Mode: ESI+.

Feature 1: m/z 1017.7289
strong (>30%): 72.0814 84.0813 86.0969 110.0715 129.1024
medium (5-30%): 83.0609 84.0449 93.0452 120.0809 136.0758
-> By mass alone: 120.0809 C8H10N+, 110.0715 C5H8N3+, 93.0452 C5H5N2+, 86.0969 C5H12N+, 84.0813 C5H10N+, 84.0449 C4H6NO+, 83.0609 C4H7N2+, 72.0814 C4H10N+. No confident formula. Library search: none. RT = 366 s

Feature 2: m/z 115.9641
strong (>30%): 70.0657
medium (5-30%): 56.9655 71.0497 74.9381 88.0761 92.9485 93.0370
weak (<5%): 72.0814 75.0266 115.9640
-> No confident formula. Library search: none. RT = 450 s

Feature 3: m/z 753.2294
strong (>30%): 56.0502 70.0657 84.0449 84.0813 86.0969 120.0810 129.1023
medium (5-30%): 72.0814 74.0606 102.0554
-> By mass alone: 120.0810 C8H10N+, 102.0554 C4H8NO2+, 86.0969 C5H12N+, 84.0813 C5H10N+, 84.0449 C4H6NO+, 74.0606 C3H8NO+, 72.0814 C4H10N+, 70.0657 C4H8N+, 56.0502 C3H6N+. No confident formula. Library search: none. RT = 367 s

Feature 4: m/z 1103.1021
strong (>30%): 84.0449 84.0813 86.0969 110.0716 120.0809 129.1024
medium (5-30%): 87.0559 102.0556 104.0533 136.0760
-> By mass alone: 120.0809 C8H10N+, 110.0716 C5H8N3+, 102.0556 C4H8NO2+, 87.0559 C3H7N2O+, 86.0969 C5H12N+, 84.0813 C5H10N+, 84.0449 C4H6NO+. No confident formula. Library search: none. RT = 365 s

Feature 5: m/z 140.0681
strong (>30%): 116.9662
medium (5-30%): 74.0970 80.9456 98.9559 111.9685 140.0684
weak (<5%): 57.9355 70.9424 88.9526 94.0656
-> Reads as inorganic or metal-containing ion. RT = 447 s

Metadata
Organism: Golden Syrian hamster
Mass spectrometer: Q Exactive Plus
Sample metadata: health: infected with Leishmania donovani; material: liver; method: C8 column, positive mode, Q Exactive Plus; treatment: no antibiotics
Data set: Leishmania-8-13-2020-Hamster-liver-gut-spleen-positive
